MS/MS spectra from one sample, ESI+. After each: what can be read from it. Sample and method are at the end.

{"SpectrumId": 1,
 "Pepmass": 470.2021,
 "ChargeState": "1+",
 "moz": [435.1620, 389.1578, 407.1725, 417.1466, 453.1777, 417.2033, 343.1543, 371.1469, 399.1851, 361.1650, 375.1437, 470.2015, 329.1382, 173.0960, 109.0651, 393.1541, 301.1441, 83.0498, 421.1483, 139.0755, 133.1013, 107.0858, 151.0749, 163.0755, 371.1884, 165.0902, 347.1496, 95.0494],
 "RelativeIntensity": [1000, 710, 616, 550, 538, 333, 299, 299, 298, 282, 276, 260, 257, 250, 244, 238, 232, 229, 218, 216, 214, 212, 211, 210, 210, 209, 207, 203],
 "ion": ["", "", "", "", "", "", "C20H23O5+ loss of C2H9NO5", "", "", "C20H25O6+ loss of C2H7NO4", "C20H23O7+ loss of C2H9NO3", "precursor", "C19H21O5+ loss of C3H11NO5", "", "C7H9O+", "C20H25O8+ loss of C2H7NO2", "C18H21O4+ loss of C4H11NO6", "C5H7O+", "", "C8H11O2+", "", "C8H11+", "C9H11O2+", "C10H11O2+", "", "C10H13O2+", "C19H23O6+ loss of C3H9NO4", "C6H7O+"]}
Interpretation: C22H32NO10+; most likely C22H28O10 as [M+NH4]+. No structure assigned. Eluted at 344 s.

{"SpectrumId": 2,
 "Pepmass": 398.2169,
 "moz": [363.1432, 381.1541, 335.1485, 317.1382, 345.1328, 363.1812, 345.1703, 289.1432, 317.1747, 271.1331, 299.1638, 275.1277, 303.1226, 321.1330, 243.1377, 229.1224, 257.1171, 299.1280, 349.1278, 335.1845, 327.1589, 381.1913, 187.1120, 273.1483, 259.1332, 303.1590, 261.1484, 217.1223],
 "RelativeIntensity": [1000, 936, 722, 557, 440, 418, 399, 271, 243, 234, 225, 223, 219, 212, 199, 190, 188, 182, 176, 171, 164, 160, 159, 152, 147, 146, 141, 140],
 "ion": ["", "", "C18H23O6+ loss of C2H9NO", "C18H21O5+ loss of C2H11NO2", "", "C20H27O6+ loss of H2O + NH3", "C20H25O5+ loss of 2 H2O + NH3", "C17H21O4+ loss of C3H11NO3", "C19H25O4+ loss of CH7NO3", "C17H19O3+ loss of C3H13NO4", "C19H23O3+ loss of CH9NO4", "", "C17H19O5+ loss of C3H13NO2", "C17H21O6+ loss of C3H11NO", "", "", "", "C18H19O4+ loss of C2H13NO3", "", "", "C20H23O4+ loss of H9NO3", "C20H29O7+ loss of NH3", "C13H15O+", "C17H21O3+ loss of C3H11NO4", "", "C18H23O4+ loss of C2H9NO3", "C16H21O3+ loss of C4H11NO4", "C14H17O2+ loss of C6H15NO5"]}
Interpretation: C20H32NO7+; most likely C20H28O7 as [M+NH4]+. No structure assigned. Eluted at 351 s.

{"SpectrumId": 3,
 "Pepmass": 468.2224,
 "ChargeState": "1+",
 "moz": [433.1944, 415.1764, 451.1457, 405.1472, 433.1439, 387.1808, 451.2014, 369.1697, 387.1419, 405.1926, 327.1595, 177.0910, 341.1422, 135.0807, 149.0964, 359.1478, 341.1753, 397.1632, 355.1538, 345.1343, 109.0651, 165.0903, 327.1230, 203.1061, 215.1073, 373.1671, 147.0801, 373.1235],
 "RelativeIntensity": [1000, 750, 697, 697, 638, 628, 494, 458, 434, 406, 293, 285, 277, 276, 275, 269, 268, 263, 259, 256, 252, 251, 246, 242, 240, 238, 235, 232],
 "ion": ["", "C23H27O7+ loss of 2 H2O + NH3", "", "", "", "C22H27O6+ loss of CH7NO3", "", "C22H25O5+ loss of CH9NO4", "", "", "C20H23O4+ loss of C3H11NO5", "C11H13O2+", "", "", "", "", "C21H25O4+ loss of C2H9NO5", "", "C21H23O5+ loss of C2H11NO4", "", "C7H9O+", "C10H13O2+", "", "C13H15O2+", "C14H15O2+", "", "C10H11O+", ""]}
Interpretation: C23H34NO9+; most likely C23H30O9 as [M+NH4]+. No structure assigned. Eluted at 355 s.

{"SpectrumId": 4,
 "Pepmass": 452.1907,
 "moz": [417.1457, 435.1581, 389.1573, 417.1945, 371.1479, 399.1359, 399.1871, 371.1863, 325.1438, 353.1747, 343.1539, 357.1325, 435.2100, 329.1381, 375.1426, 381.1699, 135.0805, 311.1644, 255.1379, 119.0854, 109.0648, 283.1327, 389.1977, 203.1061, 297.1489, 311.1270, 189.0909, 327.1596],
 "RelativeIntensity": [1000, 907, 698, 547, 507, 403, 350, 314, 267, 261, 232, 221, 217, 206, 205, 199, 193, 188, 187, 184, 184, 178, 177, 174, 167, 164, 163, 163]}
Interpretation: C22H30NO9+; most likely C22H26O9 as [M+NH4]+. No structure assigned. Eluted at 358 s.

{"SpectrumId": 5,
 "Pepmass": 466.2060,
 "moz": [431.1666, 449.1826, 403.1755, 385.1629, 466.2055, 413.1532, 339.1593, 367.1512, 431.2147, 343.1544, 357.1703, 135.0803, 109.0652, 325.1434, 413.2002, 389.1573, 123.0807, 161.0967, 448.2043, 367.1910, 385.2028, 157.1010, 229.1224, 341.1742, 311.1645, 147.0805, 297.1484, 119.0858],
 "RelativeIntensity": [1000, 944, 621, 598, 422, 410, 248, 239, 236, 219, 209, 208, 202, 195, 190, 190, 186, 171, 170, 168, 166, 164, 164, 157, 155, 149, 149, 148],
 "ion": ["", "", "C22H27O7+ loss of CH5NO2", "", "precursor", "", "C21H23O4+ loss of C2H9NO5", "", "", "C20H23O5+ loss of C3H9NO4", "C21H25O5+ loss of C2H7NO4", "", "C7H9O+", "C20H21O4+ loss of C3H11NO5", "", "", "", "", "", "", "", "", "C15H17O2+", "C21H25O4+ loss of C2H7NO5", "C20H23O3+ loss of C3H9NO6", "C10H11O+", "C19H21O3+ loss of C4H11NO6", "C9H11+"]}
Interpretation: C23H32NO9+; most likely C23H28O9 as [M+NH4]+. No structure assigned. Eluted at 365 s.

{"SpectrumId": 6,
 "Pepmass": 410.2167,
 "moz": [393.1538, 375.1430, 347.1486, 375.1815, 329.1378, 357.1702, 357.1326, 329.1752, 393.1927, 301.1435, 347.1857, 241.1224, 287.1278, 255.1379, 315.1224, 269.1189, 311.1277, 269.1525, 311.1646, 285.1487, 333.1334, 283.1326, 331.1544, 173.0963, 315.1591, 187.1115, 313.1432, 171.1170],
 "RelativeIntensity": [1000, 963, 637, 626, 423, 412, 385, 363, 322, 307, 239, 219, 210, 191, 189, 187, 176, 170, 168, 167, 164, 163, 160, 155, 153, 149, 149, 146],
 "ion": ["", "", "C19H23O6+ loss of C2H9NO", "C21H27O6+ loss of H2O + NH3", "C19H21O5+ loss of C2H11NO2", "C21H25O5+ loss of 2 H2O + NH3", "", "C20H25O4+ loss of CH7NO3", "", "C18H21O4+ loss of C3H11NO3", "C20H27O5+ loss of CH5NO2", "", "", "", "C18H19O5+ loss of C3H13NO2", "", "C19H19O4+ loss of C2H13NO3", "", "C20H23O3+ loss of CH9NO4", "C18H21O3+ loss of C3H11NO4", "C18H21O6+ loss of C3H11NO", "C18H19O3+ loss of C3H13NO4", "C19H23O5+ loss of C2H9NO2", "", "C19H23O4+ loss of C2H9NO3", "C13H15O+", "C19H21O4+ loss of C2H11NO3", "C13H15+"]}
Interpretation: C21H32NO7+; most likely C21H28O7 as [M+NH4]+. No structure assigned. Eluted at 367 s.

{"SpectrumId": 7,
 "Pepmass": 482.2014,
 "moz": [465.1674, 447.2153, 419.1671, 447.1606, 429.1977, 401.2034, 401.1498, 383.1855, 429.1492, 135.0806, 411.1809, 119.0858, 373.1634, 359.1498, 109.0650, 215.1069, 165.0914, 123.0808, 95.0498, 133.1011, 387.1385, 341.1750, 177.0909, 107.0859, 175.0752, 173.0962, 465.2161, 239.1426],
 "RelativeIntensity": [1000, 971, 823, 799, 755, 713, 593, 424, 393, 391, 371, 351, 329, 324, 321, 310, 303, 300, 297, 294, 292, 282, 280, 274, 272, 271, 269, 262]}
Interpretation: Ion formula probably C23H32NO10+. Eluted at 373 s.

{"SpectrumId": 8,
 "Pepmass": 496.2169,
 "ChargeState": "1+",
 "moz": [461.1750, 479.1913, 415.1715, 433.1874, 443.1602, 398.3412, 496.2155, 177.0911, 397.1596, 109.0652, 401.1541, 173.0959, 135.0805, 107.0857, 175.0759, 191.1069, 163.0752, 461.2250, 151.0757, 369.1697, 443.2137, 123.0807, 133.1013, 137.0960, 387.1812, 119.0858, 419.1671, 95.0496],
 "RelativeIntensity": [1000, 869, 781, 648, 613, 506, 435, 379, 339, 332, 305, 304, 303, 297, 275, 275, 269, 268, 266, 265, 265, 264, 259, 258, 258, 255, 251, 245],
 "ion": ["", "C24H31O10+ loss of NH3", "", "", "", "", "precursor", "C11H13O2+", "", "C7H9O+", "", "", "", "C8H11+", "C11H11O2+", "C12H15O2+", "C10H11O2+", "", "C9H11O2+", "C22H25O5+ loss of C2H9NO5", "", "", "", "C9H13O+", "C22H27O6+ loss of C2H7NO4", "C9H11+", "", "C6H7O+"]}
Interpretation: C24H34NO10+; most likely C24H30O10 as [M+NH4]+. No structure assigned. Eluted at 376 s.

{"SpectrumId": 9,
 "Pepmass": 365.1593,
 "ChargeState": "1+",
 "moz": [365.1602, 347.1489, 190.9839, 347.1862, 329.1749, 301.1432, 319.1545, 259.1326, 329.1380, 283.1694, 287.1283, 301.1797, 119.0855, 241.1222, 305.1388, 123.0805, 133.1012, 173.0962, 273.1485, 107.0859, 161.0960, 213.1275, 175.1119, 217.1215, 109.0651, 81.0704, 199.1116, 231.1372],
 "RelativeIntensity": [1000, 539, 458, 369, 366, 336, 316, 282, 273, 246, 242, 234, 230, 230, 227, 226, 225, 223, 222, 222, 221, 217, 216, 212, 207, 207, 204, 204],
 "ion": ["precursor", "C19H23O6+ loss of H2O", "", "", "", "C18H21O4+ loss of CH2O2 + H2O", "C18H23O5+ loss of CH2O2", "C16H19O3+ loss of C3H6O4", "C19H21O5+ loss of 2 H2O", "", "C17H19O4+ loss of C2H6O3", "", "C9H11+", "C16H17O2+ loss of C3H8O5", "C17H21O5+ loss of C2H4O2", "", "", "", "C17H21O3+ loss of C2H4O4", "C8H11+", "", "C15H17O+ loss of C4H8O6", "C12H15O+ loss of C7H10O6", "C14H17O2+ loss of C5H8O5", "C7H9O+", "C6H9+", "C14H15O+ loss of C5H10O6", "C15H19O2+ loss of C4H6O5"]}
Interpretation: C19H25O7+; most likely C19H24O7 as [M+H]+. No structure assigned. Eluted at 376 s.
Structure candidates for C19H24O7 [M+H]+, most likely first: Nagilactone B, CC(C)c1oc(=O)cc2c1C(O)C1OC(=O)C3(C)CC(O)C(O)C2(C)C13, p=0.08; 6alpha-hydroxyeurycomalactone, CC1=CC(=O)C(O)C2(C)C1C(O)C(=O)C1(C)C3C(=O)OC(C3C)C(O)C12, p=0.08; CC1C2OC(=O)C1C1(C)C(=O)C=C3C4(C)OC4C(O)C(O)C3(C)C1C2O, p=0.03; none of these, p=0.81

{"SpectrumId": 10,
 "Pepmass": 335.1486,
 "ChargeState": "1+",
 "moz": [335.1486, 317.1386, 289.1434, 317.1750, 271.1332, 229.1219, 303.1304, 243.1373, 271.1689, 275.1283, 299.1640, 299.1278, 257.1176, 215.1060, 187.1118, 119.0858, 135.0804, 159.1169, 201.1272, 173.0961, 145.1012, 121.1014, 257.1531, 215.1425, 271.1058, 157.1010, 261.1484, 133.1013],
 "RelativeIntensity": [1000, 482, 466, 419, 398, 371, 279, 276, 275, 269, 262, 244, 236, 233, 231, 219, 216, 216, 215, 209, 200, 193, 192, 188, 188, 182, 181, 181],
 "ion": ["precursor", "C18H21O5+ loss of H2O", "C17H21O4+ loss of CH2O2", "", "C17H19O3+ loss of CH2O2 + H2O", "C15H17O2+ loss of C3H6O4", "", "C16H19O2+ loss of C2H4O4", "", "C16H19O4+ loss of C2H4O2", "", "C18H19O4+ loss of 2 H2O", "C16H17O3+ loss of C2H6O3", "C14H15O2+ loss of C4H8O4", "C13H15O+ loss of C5H8O5", "C9H11+", "", "", "C14H17O+ loss of C4H6O5", "", "", "", "C17H21O2+ loss of CH2O4", "C15H19O+ loss of C3H4O5", "", "", "C16H21O3+ loss of C2H2O3", ""]}
Interpretation: C18H23O6+; most likely C18H22O6 as [M+H]+. No structure assigned. Eluted at 377 s.

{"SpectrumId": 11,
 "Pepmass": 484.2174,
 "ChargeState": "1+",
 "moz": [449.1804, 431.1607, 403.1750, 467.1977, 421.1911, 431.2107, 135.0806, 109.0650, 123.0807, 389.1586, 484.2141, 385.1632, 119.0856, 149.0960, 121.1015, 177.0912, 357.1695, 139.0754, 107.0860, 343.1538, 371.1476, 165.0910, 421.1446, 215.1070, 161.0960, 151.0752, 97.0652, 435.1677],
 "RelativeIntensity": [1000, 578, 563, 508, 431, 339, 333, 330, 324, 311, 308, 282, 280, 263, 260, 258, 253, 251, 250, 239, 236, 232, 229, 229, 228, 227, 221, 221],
 "ion": ["C23H29O9+ loss of H2O + NH3", "", "C22H27O7+ loss of CH7NO3", "", "", "", "", "C7H9O+", "", "C21H25O7+ loss of C2H9NO3", "precursor", "", "C9H11+", "", "", "C11H13O2+", "C21H25O5+ loss of C2H9NO5", "C8H11O2+", "C8H11+", "C20H23O5+ loss of C3H11NO5", "", "C10H13O2+", "", "C14H15O2+", "", "C9H11O2+", "C6H9O+", ""]}
Interpretation: Ion formula probably C23H34NO10+. Eluted at 378 s.

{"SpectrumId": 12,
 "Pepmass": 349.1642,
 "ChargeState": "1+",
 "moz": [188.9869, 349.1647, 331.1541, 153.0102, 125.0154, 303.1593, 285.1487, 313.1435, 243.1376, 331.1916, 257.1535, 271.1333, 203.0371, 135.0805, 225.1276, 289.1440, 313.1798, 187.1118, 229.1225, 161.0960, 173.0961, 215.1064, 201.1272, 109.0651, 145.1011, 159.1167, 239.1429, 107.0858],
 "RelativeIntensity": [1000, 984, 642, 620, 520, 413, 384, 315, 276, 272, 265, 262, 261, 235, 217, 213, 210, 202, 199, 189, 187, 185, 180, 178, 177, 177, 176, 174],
 "ion": ["", "precursor", "C19H23O5+ loss of H2O", "", "", "C18H23O4+ loss of CH2O2", "C18H21O3+ loss of CH2O2 + H2O", "C19H21O4+ loss of 2 H2O", "C16H19O2+ loss of C3H6O4", "", "C17H21O2+ loss of C2H4O4", "C17H19O3+ loss of C2H6O3", "", "", "C16H17O+ loss of C3H8O5", "C17H21O4+ loss of C2H4O2", "", "C13H15O+ loss of C6H10O5", "C15H17O2+ loss of C4H8O4", "", "", "C14H15O2+ loss of C5H10O4", "C14H17O+ loss of C5H8O5", "C7H9O+", "", "", "C17H19O+ loss of C2H6O5", "C8H11+"]}
Interpretation: C19H25O6+; most likely C19H24O6 as [M+H]+. No structure assigned. Eluted at 378 s.

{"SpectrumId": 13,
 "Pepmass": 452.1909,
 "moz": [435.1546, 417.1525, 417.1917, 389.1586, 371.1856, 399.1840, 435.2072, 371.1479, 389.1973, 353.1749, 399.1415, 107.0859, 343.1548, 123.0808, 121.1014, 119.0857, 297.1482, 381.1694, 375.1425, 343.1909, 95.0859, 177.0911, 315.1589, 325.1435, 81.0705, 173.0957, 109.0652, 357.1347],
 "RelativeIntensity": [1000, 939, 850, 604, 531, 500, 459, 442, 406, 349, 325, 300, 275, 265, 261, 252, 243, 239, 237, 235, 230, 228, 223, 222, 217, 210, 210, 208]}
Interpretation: Ion formula probably C22H30NO9+. Another ion of the same compound would help confirm this. Eluted at 380 s.

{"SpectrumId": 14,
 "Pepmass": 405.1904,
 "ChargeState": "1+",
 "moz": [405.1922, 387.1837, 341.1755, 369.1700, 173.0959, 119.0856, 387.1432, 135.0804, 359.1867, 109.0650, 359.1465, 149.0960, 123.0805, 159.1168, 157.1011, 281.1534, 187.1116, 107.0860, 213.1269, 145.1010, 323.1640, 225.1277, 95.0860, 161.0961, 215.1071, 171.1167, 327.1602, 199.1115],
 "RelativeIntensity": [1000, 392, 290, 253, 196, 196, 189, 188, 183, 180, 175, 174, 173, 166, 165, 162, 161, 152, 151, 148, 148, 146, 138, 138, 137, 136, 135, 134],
 "ion": ["precursor", "", "C21H25O4+ loss of CH2O2 + H2O", "C22H25O5+ loss of 2 H2O", "", "C9H11+", "", "", "", "C7H9O+", "", "", "", "", "", "C19H21O2+ loss of C3H8O5", "C13H15O+", "C8H11+", "C15H17O+ loss of C7H12O6", "", "C21H23O3+ loss of CH6O4", "C16H17O+ loss of C6H12O6", "C7H11+", "", "C14H15O2+ loss of C8H14O5", "C13H15+", "C20H23O4+ loss of C2H6O3", "C14H15O+"]}
Interpretation: C22H29O7+; most likely C22H28O7 as [M+H]+. No structure assigned. Eluted at 380 s.

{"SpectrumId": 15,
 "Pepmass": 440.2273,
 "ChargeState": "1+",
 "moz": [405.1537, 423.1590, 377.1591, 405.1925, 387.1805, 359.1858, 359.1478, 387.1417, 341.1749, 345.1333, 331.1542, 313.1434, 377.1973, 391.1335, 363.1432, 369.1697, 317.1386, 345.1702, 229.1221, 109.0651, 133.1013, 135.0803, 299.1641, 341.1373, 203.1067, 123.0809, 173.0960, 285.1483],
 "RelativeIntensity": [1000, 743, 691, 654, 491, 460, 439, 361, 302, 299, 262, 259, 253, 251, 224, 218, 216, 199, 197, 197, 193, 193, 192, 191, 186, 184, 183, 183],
 "ion": ["", "", "C20H25O7+ loss of C2H9NO", "", "C22H27O6+ loss of 2 H2O + NH3", "C21H27O5+ loss of CH7NO3", "", "", "C21H25O4+ loss of CH9NO4", "C19H21O6+ loss of C3H13NO2", "C19H23O5+ loss of C3H11NO3", "C19H21O4+ loss of C3H13NO4", "C21H29O6+ loss of CH5NO2", "", "C19H23O7+ loss of C3H11NO", "C22H25O5+ loss of H9NO3", "", "C20H25O5+ loss of C2H9NO3", "C15H17O2+", "C7H9O+", "", "", "C19H23O3+ loss of C3H11NO5", "", "C13H15O2+", "", "", ""]}
Interpretation: C22H34NO8+; most likely C22H30O8 as [M+NH4]+. No structure assigned. Eluted at 382 s.

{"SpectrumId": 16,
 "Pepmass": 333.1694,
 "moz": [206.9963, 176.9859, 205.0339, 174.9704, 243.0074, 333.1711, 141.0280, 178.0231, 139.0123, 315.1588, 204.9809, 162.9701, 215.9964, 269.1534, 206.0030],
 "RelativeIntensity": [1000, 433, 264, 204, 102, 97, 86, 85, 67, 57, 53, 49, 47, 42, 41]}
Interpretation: Ion formula C19H25O5+; adduct and structure open. This scan alone may not settle the call. Some main peaks are unassigned, so the spectrum may be mixed. Eluted at 384 s.

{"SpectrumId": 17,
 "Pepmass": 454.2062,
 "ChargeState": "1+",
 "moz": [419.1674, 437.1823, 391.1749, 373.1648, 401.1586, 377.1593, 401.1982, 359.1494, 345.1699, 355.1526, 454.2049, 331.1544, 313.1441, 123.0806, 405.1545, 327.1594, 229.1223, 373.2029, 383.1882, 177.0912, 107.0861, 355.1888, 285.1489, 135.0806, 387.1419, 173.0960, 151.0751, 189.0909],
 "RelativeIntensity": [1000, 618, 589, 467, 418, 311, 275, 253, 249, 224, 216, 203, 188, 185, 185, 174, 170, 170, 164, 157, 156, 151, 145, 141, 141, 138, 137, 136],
 "ion": ["", "", "C21H27O7+ loss of CH5NO2", "C21H25O6+ loss of CH7NO3", "", "C20H25O7+ loss of C2H7NO2", "", "C20H23O6+ loss of C2H9NO3", "C20H25O5+ loss of C2H7NO4", "", "precursor", "C19H23O5+ loss of C3H9NO4", "C19H21O4+ loss of C3H11NO5", "", "C21H25O8+ loss of CH7NO", "C20H23O4+ loss of C2H9NO5", "C15H17O2+", "", "", "C11H13O2+", "C8H11+", "", "C18H21O3+ loss of C4H11NO6", "", "", "", "C9H11O2+", "C12H13O2+"]}
Interpretation: C22H32NO9+; most likely C22H28O9 as [M+NH4]+. No structure assigned. Eluted at 385 s.

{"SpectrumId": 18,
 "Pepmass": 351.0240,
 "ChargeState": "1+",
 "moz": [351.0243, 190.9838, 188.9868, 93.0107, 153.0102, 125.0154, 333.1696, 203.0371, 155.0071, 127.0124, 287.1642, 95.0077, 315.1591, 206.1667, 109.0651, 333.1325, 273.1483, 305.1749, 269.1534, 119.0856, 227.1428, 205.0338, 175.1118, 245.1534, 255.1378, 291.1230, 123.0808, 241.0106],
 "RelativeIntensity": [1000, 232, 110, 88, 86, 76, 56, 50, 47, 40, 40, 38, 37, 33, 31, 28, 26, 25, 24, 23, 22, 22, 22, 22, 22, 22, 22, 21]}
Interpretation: Ion formula probably C14H16Cl3N2O2+. What was isolated is the M+2 isotope of that ion. Eluted at 388 s.

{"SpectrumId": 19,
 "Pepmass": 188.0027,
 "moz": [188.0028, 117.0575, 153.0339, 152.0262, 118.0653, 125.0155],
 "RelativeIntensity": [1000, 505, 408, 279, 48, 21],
 "ion": ["precursor", "", "C8H8ClN+•", "C8H7ClN+ loss of HCl", "C8H8N+ loss of Cl2", "C7H6Cl+ loss of CH2ClN"]}
Interpretation: Ion formula C8H8Cl2N+; adduct and structure open. Possibly formed in the source. Eluted at 390 s.

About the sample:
Source given for the study: environmental samples
Instrument: Q Exactive
Preparation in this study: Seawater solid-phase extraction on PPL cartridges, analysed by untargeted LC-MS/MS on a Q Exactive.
Material: coastal sea water DOM
Extract: PPL solid-phase extraction
Study: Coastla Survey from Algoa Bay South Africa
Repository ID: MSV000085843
